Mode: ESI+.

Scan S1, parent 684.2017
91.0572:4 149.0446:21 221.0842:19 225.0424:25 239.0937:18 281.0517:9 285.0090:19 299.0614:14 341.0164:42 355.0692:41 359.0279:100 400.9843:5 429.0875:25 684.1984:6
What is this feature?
Likely siloxane background ion. Retention 27 s.

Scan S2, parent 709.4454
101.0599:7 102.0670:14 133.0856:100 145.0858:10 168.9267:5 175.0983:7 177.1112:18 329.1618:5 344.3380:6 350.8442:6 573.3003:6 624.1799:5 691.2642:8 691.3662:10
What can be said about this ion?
Fragments with one fitting formula: 145.0858 C7H13O3+, 133.0856 C6H13O3+, 101.0599 C5H9O2+. Retention 29 s.

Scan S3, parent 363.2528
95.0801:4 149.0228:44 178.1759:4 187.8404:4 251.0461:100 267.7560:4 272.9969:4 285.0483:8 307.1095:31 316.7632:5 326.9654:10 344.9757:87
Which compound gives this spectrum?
Ion formula probably C22H35O4+. Some main peaks are unassigned, so the spectrum may be mixed. Retention 22 s.

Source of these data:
Source: Homo sapiens
MS platform: LTQ Orbitrap Velos
Preparation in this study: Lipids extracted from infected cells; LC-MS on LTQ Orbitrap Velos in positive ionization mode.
Material: cells
Method: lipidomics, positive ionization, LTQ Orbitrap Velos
Dose: MOI 5
Time: 48 h post-infection
Strain: 2B4
Treatment: mock infection
Dataset: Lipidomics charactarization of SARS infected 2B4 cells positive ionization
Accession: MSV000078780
